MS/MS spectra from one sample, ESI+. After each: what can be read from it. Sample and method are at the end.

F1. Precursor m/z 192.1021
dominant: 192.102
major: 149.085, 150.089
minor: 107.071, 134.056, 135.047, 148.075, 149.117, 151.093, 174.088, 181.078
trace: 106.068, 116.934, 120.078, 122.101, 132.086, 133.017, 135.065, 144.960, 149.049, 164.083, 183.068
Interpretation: Composition C11H14NO2+; not identified further. It comes off at 2.4 min.

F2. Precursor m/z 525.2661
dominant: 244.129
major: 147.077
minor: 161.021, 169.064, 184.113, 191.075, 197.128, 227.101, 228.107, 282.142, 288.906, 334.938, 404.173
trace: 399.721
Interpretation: C23H37N6O8+; most likely C23H36N6O8 as [M+H]+. No structure assigned. Class: Polypeptides. A better scan would help confirm this. (p = 0.84). It comes off at 2.7 min.
Peak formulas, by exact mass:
244.129 C10H18N3O4+
227.101 C10H15N2O4+
197.128 C10H17N2O2+
184.113 C13H14N+
169.064 C12H9O+
147.077 C5H11N2O3+

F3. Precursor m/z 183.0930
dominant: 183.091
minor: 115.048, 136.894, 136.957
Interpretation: Composition C12H11N2+; not identified further. A better scan would help confirm this. It comes off at 2.9 min.

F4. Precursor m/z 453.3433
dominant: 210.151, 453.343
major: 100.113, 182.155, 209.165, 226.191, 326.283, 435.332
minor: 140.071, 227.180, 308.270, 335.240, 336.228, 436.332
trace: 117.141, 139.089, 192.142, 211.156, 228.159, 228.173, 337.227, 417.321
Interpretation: Composition C24H45N4O4+; not identified further. Class: Lactams. (p = 1.00). It comes off at 3.2 min.
Peak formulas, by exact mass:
453.343 C24H45N4O4+ (precursor)
435.332 C24H43N4O3+ loss of H2O
417.321 C24H41N4O2+ loss of 2 H2O
336.228 C18H30N3O3+
326.283 C23H36N+
228.173 C16H22N+
228.159 C12H22NO3+
227.180 C17H23+
226.191 C12H24N3O+
209.165 C12H21N2O+
140.071 C7H10NO2+

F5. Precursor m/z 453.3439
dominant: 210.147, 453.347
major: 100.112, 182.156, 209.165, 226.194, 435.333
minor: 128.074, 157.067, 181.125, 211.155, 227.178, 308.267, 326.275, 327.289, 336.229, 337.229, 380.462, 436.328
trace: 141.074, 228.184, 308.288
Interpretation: Losses from the precursor: H2O to 435.333. Fragments with one fitting formula: 100.112 C6H14N+. It comes off at 3.2 min.

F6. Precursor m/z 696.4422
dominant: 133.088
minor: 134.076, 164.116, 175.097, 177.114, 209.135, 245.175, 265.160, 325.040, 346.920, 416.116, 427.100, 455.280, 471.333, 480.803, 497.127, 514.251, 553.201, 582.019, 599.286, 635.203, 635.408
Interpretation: Tentative composition C30H66NO16+. A better scan would help confirm this. (p = 0.79). It comes off at 3.4 min.
Peak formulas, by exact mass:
325.040 C10H13O12+
265.160 C19H21O+
245.175 C13H25O4+
175.097 C8H15O4+

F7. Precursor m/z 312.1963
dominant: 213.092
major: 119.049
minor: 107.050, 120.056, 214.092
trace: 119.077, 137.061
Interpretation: Tentative composition C20H26NO2+. (p = 0.63). It comes off at 3.5 min.
Peak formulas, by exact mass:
213.092 C14H13O2+ loss of C6H13N
119.049 C8H7O+
107.050 C7H7O+

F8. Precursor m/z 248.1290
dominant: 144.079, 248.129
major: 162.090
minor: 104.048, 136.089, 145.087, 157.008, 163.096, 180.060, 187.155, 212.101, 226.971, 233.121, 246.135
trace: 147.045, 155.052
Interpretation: Tentative composition C14H18NO3+. (p = 0.57). It comes off at 3.8 min.
Peak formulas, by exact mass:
248.129 C14H18NO3+ (precursor)
162.090 C10H12NO+ loss of C4H6O2
147.045 C9H7O2+
145.087 C7H13O3+
144.079 C10H10N+
104.048 C7H6N+

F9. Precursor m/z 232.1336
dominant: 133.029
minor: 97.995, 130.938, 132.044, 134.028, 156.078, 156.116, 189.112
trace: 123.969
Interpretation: Tentative composition C14H18NO2+. (p = 0.59). It comes off at 4.1 min.
Peak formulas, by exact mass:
133.029 C8H5O2+ loss of C6H13N
132.044 C8H6NO+

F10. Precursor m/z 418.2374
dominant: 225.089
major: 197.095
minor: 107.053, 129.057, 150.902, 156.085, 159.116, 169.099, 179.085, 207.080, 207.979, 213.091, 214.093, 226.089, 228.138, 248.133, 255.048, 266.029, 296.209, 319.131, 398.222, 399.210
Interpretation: Tentative composition C27H32NO3+. (p = 0.54). It comes off at 4.1 min.
Peak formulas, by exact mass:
319.131 C21H19O3+ loss of C6H13N
228.138 C15H18NO+
225.089 C15H13O2+
213.091 C14H13O2+
207.080 C15H11O+
197.095 C14H13O+
179.085 C14H11+
159.116 C12H15+

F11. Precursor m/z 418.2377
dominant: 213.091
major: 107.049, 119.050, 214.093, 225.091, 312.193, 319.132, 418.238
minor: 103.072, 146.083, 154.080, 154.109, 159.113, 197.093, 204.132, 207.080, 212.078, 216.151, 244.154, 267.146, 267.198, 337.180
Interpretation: Tentative composition C27H32NO3+. A better scan would help confirm this. (p = 0.78). It comes off at 4.2 min.
Peak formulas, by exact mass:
418.238 C27H32NO3+ (precursor)
337.180 C22H25O3+ loss of C5H7N
319.132 C21H19O3+ loss of C6H13N
312.193 C20H26NO2+
225.091 C15H13O2+
213.091 C14H13O2+
207.080 C15H11O+
119.050 C8H7O+
107.049 C7H7O+

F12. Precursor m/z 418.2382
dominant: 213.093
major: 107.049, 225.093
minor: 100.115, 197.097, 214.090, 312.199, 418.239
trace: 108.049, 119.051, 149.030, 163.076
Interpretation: Tentative composition C27H32NO3+. It comes off at 4.2 min.

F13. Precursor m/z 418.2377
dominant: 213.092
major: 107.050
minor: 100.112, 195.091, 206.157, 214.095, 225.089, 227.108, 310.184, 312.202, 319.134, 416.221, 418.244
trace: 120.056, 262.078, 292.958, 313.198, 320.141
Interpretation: Tentative composition C27H32NO3+. (p = 0.57). It comes off at 4.2 min.
Peak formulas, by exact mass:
320.141 C24H18N+ loss of C3H14O3
225.089 C15H13O2+
213.092 C14H13O2+
107.050 C7H7O+
100.112 C6H14N+

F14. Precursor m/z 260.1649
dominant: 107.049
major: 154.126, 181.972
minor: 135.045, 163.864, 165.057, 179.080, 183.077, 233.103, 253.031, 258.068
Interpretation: Tentative composition C16H22NO2+. Much of the strong signal is not assigned to this ion. It comes off at 4.3 min.

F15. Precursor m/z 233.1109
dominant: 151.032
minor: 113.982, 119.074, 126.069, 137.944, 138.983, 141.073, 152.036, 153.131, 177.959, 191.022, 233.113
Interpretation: Likely N-Cyclohexyl-1,3-benzothiazol-2-amine, c1ccc2sc(NC3CCCCC3)nc2c1 (C13H16N2S, [M+H]+). Class: Benzothiazoles. A better scan would help confirm this. (p = 0.72). It comes off at 4.3 min.
Structure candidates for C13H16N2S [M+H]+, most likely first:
N-Cyclohexyl-1,3-benzothiazol-2-amine, c1ccc2sc(NC3CCCCC3)nc2c1, p=0.72
something else, p=0.28
Peak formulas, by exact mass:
233.113 C13H17N2S+ (precursor)
151.032 C7H7N2S+ from *Nc1nc2ccccc2s1
141.073 C8H13S+ loss of C5H4N2

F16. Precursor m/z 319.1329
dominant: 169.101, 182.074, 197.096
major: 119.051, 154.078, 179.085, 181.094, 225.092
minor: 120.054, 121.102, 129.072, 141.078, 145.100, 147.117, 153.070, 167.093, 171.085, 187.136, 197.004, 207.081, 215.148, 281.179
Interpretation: Tentative composition C21H19O3+. (p = 0.57). It comes off at 4.4 min.
Structure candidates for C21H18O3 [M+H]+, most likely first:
Cc1ccc(C(C)OC(=O)c2ccccc2)cc2c(C=O)ccc1-2 (in silico), p=0.11
something else, p=0.89
Peak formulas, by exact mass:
225.092 C15H13O2+ loss of C6H6O
207.081 C15H11O+
197.096 C14H13O+
179.085 C14H11+
169.101 C13H13+
153.070 C12H9+
145.100 C11H13+

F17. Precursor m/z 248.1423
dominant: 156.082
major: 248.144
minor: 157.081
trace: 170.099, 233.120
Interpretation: Tentative composition C18H18N+. It comes off at 4.5 min.

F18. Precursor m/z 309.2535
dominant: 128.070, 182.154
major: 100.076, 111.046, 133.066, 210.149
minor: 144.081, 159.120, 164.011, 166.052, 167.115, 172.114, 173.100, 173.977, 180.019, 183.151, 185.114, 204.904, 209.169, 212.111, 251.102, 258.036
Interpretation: C18H33N2O2+; most likely C18H32N2O2 as [M+H]+. No structure assigned. (p = 0.80). It comes off at 4.6 min.
Peak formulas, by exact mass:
210.149 C12H20NO2+ loss of C6H13N
182.154 C11H20NO+
144.081 C10H10N+
128.070 C6H10NO2+
100.076 C5H10NO+

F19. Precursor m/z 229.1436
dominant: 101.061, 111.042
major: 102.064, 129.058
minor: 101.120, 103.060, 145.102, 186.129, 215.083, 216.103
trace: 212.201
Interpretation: Tentative composition C12H21O4+. This ion alone may not settle the call. Much of the strong signal is not assigned to this ion. It comes off at 4.6 min.

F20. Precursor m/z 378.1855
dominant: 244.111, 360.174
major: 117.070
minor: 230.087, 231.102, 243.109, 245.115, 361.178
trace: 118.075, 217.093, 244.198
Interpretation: Losses from the precursor: H2O to 360.174. Fragments with one fitting formula: 117.070 C9H9+. Tentative formulas, best first: C19H28N3O3S+, score 0.09. It comes off at 4.7 min.

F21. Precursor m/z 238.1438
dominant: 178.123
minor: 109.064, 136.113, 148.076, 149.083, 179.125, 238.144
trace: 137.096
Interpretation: C13H20NO3+; most likely C13H19NO3 as [M+H]+. No structure assigned. (p = 0.84). It comes off at 4.7 min.
Peak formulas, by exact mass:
238.144 C13H20NO3+ (precursor)
178.123 C11H16NO+ loss of C2H4O2
148.076 C9H10NO+ loss of C4H10O2
137.096 C9H13O+
109.064 C7H9O+

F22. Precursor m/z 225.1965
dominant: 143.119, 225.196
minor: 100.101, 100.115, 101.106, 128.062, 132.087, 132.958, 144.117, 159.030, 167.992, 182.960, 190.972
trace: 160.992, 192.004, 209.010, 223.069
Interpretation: [M+H]+ of C13H24N2O; best candidate, uncertain: Dicyclohexylurea, O=C(NC1CCCCC1)NC1CCCCC1. A better scan would help confirm this. (p = 0.64). It comes off at 4.8 min.
Structure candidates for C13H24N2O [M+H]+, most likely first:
Dicyclohexylurea, O=C(NC1CCCCC1)NC1CCCCC1, p=0.64
something else, p=0.36
Peak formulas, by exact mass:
225.196 C13H25N2O+ (precursor)
143.119 C7H15N2O+ loss of C6H10

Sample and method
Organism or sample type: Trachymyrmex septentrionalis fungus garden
Instrument: maXis
Preparation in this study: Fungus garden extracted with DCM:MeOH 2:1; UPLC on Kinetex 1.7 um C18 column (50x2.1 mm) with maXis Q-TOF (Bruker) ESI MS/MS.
Sample: material: fungus garden; method: C18 UHPLC, maXis Q-TOF ESI; extract: DCM:MeOH 2:1
Study: 20180213 NSF FGA metadata MassIVE
